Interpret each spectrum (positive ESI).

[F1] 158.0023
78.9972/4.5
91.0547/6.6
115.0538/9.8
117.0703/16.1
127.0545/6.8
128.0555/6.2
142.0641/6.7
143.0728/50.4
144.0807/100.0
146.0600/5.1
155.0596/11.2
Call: Formula: undetermined. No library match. Observed at 2.2 min.

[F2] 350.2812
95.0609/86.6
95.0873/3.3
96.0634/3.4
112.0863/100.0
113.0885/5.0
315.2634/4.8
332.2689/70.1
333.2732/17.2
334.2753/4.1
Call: Ion formula probably C20H36N3O2+. Observed at 4.9 min.
Peaks:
95.0609 C5H7N2+
112.0863 C5H10N3+
332.2689 C20H34N3O+

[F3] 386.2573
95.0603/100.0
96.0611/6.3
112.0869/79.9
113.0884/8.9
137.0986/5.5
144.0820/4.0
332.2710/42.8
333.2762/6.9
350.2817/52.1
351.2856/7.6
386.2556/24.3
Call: Fragments with one fitting formula: 112.0869 C5H10N3+, 95.0603 C5H7N2+. Formula: undetermined. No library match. Observed at 5.2 min.

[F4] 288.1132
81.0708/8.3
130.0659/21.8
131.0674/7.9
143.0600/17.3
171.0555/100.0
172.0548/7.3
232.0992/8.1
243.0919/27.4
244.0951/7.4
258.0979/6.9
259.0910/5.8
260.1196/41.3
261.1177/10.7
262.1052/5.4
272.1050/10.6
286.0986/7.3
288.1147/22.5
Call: Neutral losses: CH3NO to 243.0919. Fragments with one fitting formula: 143.0600 C9H7N2+. Formula: undetermined. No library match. Observed at 5.5 min.

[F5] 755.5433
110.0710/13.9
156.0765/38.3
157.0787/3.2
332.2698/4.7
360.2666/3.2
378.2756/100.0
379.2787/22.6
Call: Likely formula C21H35N3O3 ([2M+H]+, ion C42H71N6O6+). Likely class: Carboxylic acids and derivatives. Another ion of the same compound would help confirm this. Observed at 5.8 min.
Peaks:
110.0710 C5H8N3+
156.0765 C6H10N3O2+
332.2698 C20H34N3O+

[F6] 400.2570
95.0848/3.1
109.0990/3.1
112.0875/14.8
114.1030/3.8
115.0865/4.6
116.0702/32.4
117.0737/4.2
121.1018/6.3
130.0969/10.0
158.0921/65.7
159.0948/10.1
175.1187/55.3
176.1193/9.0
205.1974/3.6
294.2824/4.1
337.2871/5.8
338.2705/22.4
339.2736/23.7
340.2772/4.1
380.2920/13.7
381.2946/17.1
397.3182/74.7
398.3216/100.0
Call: The ion is C21H35N3NaO3+. Another ion of the same compound would help confirm this. Some main peaks are unassigned, so the spectrum may be mixed. Observed at 5.9 min.

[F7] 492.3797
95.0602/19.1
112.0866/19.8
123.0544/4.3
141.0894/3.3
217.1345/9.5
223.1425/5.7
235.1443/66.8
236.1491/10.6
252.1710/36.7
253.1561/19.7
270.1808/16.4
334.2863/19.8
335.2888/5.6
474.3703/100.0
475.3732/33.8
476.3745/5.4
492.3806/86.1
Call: Ion formula probably C28H50N3O4+. Observed at 5.9 min.
Peaks:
95.0602 C5H7N2+
112.0866 C5H10N3+
235.1443 C13H19N2O2+
252.1710 C13H22N3O2+
253.1561 C16H19N3+•
270.1808 C13H24N3O3+
334.2863 C22H38O2+•
492.3806 C28H50N3O4+ precursor

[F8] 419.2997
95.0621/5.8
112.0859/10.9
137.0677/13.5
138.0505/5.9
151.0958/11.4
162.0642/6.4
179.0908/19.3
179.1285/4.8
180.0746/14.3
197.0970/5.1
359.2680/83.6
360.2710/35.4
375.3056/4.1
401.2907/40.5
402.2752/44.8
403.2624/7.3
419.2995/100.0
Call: Likely formula C21H40N4O3 ([M+Na]+, ion C21H40N4NaO3+). Observed at 5.9 min.

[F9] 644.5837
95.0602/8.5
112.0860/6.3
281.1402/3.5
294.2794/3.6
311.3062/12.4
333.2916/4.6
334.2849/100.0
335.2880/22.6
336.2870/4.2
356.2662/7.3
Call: Fragments with one fitting formula: 95.0602 C5H7N2+. Tentative formulas, best first: C38H78NO6+ 0.30. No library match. Observed at 6.0 min.

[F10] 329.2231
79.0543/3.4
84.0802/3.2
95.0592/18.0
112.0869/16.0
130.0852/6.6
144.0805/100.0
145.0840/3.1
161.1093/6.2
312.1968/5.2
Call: Likely formula C20H28N2O2 ([M+H]+, ion C20H29N2O2+). Likely class: Indoles and derivatives. Observed at 6.1 min.
Structure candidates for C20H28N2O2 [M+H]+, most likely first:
CC(=O)CCCCCCCC(=O)NCCc1c[nH]c2ccccc12 (in silico): 0.06
O=C(CCCCCCCC1CO1)NCCc1c[nH]c2ccccc12 (in silico): 0.04
CCCCC(=O)CCCCC(=O)NCCc1c[nH]c2ccccc12 (in silico): 0.04
not listed: 0.86
Peaks:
130.0852 C6H12NO2+
144.0805 C10H10N+

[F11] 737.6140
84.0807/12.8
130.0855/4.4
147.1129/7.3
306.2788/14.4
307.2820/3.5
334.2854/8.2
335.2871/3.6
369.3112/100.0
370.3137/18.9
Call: The ion at 369.3112 would be the monomer if this is a proton-bound dimer. Fragments with one fitting formula: 147.1129 C6H15N2O2+, 84.0807 C5H10N+. Formula: undetermined. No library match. Observed at 6.1 min.

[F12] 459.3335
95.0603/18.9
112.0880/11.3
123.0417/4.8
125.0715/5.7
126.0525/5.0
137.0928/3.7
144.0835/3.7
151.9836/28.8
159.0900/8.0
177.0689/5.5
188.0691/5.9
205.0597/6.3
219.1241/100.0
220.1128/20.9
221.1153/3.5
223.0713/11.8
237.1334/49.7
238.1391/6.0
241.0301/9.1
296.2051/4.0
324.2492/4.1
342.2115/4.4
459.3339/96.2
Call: Likely formula C26H42N4O3 ([M+H]+, ion C26H43N4O3+). Likely class: Carboxylic acids and derivatives. This scan alone may not settle the call. Observed at 6.1 min.
Peaks:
95.0603 C5H7N2+
125.0715 C6H9N2O+
177.0689 C14H9+
205.0597 C10H9N2O3+
219.1241 C11H15N4O+
237.1334 C11H17N4O2+
459.3339 C26H43N4O3+ precursor

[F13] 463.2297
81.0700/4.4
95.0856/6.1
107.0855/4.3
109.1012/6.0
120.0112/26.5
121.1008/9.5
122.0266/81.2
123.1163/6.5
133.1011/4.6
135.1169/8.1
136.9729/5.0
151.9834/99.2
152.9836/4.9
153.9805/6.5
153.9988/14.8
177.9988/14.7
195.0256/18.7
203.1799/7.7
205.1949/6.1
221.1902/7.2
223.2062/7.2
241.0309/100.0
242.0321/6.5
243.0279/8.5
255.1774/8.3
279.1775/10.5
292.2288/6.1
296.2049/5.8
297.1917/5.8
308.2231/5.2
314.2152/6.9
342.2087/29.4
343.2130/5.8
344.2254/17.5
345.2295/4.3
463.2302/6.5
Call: Fragments with one fitting formula: 135.1169 C10H15+, 123.1163 C9H15+, 121.1008 C9H13+, 109.1012 C8H13+, 95.0856 C7H11+. Tentative formulas, best first: C21H39N2O5S2+ 0.12. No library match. Observed at 6.1 min.

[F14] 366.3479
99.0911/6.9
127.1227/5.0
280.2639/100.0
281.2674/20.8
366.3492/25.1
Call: Tentative formulas, best first: C22H44N3O+ 0.66. If right, neutral C22H43N3O, [M+H]+. Assuming C22H44N3O+: peaks explained: 280.2639 C18H34NO+, 127.1227 C7H15N2+, 99.0911 C5H11N2+. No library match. Observed at 6.3 min.

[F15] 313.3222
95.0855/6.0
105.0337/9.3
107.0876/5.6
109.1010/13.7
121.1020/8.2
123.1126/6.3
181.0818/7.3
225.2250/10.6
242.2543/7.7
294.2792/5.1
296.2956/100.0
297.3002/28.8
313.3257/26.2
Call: Neutral losses: NH3 to 296.2956. Fragments with one fitting formula: 109.1010 C8H13+, 95.0855 C7H11+. Formula: undetermined. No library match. Observed at 6.3 min.

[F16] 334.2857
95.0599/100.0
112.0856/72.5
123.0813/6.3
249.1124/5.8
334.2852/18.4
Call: Likely formula C20H35N3O ([M+H]+, ion C20H36N3O+). Likely class: Fatty Acyls. Observed at 6.4 min.
Peaks:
95.0599 C5H7N2+
334.2852 C20H36N3O+ precursor

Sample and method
Acquired on: maXis
Preparation in this study: Fatty acids chemically coupled to amines; crude mixtures analysed by LC-MS/MS on a Bruker maXis Q-ToF in positive mode, Kinetex polar C18 column, water/acetonitrile with 0.1% formic acid gradient.
Material: synthetic N-acyl amide mixture from C15:1 fatty acid
Run type: standard
Method: LC-MS/MS positive mode, maXis Q-ToF
Title: Synthetic mixtures of acyl amides
